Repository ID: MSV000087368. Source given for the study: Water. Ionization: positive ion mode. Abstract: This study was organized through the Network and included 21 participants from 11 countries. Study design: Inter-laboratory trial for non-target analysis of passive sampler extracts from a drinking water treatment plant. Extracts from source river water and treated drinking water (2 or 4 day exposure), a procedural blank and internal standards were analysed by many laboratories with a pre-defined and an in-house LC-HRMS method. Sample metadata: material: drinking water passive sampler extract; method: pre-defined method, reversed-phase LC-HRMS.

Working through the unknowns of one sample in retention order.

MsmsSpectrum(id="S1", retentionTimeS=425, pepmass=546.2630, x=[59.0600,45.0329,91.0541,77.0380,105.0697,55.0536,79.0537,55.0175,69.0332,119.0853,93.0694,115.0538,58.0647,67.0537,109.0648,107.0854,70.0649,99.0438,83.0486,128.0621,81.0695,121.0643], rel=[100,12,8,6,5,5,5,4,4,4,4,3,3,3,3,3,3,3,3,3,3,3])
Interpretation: By mass alone: 91.0541 C7H7+, 59.0600 C2H7N2+. Formula: undetermined. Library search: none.

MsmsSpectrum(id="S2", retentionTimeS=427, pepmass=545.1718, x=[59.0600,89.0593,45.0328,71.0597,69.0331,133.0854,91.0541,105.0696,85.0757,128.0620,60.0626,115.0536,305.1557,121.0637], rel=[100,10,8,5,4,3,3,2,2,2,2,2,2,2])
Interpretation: By mass alone: 89.0593 C4H9O2+, 59.0600 C2H7N2+. Ranked ion formulas (unconfirmed): C21H29N4O13+ (57% of fragment height). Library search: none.

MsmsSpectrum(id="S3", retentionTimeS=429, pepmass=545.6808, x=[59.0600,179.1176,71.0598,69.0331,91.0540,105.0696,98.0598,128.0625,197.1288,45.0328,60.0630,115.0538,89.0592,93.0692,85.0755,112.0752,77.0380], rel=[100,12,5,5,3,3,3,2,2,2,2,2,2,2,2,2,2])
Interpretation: By mass alone: 69.0331 C4H5O+, 59.0600 C2H7N2+. Formula: undetermined. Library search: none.

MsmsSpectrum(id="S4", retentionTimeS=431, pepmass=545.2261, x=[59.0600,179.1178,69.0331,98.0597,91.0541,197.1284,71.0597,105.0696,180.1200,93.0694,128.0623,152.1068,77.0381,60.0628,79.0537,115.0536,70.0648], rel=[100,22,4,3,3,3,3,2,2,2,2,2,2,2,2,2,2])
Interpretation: Ranked ion formulas (unconfirmed): C24H30FN8O6+ (86% of fragment height). The first would be C24H29FN8O6 as [M+H]+. Under C24H30FN8O6+: main product ions: 179.1178 C10H15N2O+, 69.0331 C4H5O+, 59.0600 C2H7N2+. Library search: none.

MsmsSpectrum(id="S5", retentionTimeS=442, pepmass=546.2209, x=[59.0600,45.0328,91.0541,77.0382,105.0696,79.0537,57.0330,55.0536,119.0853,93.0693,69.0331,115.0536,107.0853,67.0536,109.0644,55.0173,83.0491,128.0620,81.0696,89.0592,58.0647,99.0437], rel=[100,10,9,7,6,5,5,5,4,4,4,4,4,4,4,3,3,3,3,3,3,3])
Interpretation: By mass alone: 105.0696 C8H9+, 91.0541 C7H7+, 59.0600 C2H7N2+. Formula: undetermined. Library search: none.

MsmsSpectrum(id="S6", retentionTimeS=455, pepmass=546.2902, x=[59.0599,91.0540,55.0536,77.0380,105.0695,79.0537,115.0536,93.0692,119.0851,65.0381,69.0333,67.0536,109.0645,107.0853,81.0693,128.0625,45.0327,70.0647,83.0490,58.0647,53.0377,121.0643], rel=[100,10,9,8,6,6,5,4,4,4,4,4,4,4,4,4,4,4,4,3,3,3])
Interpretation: By mass alone: 105.0695 C8H9+, 91.0540 C7H7+. Formula: undetermined. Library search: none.

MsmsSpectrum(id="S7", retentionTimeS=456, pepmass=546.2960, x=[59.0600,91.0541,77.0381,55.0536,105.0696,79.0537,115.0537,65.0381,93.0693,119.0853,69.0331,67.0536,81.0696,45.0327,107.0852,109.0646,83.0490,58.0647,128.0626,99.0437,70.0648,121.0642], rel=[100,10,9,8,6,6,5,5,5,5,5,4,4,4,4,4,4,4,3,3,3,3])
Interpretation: By mass alone: 105.0696 C8H9+, 91.0541 C7H7+, 59.0600 C2H7N2+. Formula: undetermined. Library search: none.

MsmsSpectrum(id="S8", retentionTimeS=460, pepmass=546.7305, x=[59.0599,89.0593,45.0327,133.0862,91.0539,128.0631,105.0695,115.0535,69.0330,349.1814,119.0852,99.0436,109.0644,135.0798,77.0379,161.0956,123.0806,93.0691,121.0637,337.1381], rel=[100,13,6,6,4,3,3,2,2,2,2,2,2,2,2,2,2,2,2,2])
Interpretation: By mass alone: 133.0862 C6H13O3+, 89.0593 C4H9O2+, 59.0599 C2H7N2+. Formula: undetermined. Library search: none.

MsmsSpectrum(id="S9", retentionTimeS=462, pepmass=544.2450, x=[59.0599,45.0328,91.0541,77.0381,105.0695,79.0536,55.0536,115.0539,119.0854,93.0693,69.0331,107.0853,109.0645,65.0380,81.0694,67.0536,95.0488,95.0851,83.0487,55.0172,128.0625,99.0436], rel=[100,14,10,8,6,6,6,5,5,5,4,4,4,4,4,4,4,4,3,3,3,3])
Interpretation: By mass alone: 115.0539 C9H7+, 91.0541 C7H7+. Formula: undetermined. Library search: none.

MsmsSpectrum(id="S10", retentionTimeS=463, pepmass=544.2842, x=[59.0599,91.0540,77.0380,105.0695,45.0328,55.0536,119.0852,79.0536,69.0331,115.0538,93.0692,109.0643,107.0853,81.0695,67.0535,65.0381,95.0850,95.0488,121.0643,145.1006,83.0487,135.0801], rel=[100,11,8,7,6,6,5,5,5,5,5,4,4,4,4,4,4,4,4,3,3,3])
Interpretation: By mass alone: 119.0852 C9H11+, 105.0695 C8H9+, 91.0540 C7H7+. Formula: undetermined. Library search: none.

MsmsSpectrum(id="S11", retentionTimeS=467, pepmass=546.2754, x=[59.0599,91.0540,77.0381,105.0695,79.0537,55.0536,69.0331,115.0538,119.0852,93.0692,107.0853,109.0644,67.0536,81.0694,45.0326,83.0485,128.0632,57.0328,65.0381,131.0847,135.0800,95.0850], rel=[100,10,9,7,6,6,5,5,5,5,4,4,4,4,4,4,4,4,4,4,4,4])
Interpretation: By mass alone: 105.0695 C8H9+, 91.0540 C7H7+, 69.0331 C4H5O+. Formula: undetermined. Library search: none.

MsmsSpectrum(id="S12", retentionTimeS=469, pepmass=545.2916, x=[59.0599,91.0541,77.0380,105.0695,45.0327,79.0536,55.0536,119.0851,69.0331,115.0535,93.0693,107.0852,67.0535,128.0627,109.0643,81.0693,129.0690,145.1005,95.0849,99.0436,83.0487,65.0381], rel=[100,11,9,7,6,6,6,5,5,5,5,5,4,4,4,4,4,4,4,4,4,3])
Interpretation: By mass alone: 91.0541 C7H7+, 69.0331 C4H5O+. Formula: undetermined. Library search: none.

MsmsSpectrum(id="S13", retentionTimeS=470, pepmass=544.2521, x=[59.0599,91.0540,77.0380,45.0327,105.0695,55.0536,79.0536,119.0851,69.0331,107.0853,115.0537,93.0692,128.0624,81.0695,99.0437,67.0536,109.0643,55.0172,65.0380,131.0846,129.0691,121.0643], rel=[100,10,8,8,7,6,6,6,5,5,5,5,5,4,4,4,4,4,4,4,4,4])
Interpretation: By mass alone: 105.0695 C8H9+, 91.0540 C7H7+. Formula: undetermined. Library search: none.

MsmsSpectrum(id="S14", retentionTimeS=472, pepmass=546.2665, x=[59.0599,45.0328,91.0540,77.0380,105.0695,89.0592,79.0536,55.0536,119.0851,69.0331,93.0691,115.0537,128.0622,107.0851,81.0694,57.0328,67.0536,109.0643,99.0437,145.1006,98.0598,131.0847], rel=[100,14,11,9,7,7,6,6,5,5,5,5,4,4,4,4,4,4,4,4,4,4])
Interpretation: By mass alone: 105.0695 C8H9+, 91.0540 C7H7+, 69.0331 C4H5O+. Formula: undetermined. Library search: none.

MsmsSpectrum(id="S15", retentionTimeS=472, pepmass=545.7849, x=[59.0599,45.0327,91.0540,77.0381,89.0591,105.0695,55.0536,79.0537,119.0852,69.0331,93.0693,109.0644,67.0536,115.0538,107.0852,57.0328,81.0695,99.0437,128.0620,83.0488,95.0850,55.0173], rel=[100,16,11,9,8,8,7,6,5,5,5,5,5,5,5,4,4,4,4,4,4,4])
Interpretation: By mass alone: 119.0852 C9H11+, 105.0695 C8H9+, 91.0540 C7H7+, 69.0331 C4H5O+. Formula: undetermined. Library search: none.

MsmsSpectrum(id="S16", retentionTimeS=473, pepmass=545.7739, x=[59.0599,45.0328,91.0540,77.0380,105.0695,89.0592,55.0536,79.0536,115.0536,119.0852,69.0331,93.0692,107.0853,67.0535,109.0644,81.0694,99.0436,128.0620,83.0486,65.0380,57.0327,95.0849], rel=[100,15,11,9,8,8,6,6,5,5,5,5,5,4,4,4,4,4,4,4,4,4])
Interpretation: By mass alone: 119.0852 C9H11+, 105.0695 C8H9+, 91.0540 C7H7+. Formula: undetermined. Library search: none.

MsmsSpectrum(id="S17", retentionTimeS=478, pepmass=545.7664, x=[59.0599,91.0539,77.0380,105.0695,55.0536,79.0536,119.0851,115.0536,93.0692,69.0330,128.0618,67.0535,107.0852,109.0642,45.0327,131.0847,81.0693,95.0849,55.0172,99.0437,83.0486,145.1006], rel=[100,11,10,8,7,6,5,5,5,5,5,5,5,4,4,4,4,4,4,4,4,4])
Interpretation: By mass alone: 119.0851 C9H11+, 91.0539 C7H7+. Formula: undetermined. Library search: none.

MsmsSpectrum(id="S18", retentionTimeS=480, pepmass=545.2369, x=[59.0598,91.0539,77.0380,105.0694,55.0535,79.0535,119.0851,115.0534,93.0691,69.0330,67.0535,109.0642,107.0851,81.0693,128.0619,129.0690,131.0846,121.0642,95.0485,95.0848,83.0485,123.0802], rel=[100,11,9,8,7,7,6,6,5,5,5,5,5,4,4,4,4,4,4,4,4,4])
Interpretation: Ion formula C29H37O10+; adduct and structure open. Much of the strong signal is not assigned to this ion.

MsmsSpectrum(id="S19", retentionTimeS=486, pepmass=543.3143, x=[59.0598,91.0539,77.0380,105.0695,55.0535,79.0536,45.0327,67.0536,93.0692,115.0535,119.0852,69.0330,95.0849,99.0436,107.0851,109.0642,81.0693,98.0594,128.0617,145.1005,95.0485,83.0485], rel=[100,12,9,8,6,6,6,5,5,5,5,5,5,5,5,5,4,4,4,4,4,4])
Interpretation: By mass alone: 119.0852 C9H11+, 91.0539 C7H7+. Formula: undetermined. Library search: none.

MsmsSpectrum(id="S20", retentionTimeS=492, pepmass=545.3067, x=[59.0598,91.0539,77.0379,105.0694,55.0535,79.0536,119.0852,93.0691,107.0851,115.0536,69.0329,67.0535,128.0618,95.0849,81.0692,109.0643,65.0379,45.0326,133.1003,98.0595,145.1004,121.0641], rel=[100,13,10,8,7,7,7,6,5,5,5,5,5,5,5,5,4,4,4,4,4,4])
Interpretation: By mass alone: 119.0852 C9H11+, 91.0539 C7H7+. Formula: undetermined. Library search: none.

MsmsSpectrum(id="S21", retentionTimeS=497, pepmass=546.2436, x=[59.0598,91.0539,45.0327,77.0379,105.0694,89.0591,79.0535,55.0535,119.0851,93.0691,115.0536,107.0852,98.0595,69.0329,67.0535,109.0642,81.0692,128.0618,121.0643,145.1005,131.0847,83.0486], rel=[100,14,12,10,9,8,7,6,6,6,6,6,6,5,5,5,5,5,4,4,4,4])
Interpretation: By mass alone: 107.0852 C8H11+, 91.0539 C7H7+. Formula: undetermined. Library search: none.

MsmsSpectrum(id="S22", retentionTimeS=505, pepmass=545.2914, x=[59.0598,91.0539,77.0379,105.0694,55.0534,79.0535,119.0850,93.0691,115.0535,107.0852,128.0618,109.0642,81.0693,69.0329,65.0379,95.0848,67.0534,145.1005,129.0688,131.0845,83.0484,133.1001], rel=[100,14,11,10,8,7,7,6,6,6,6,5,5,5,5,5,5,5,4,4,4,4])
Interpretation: By mass alone: 107.0852 C8H11+, 91.0539 C7H7+. Formula: undetermined. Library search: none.
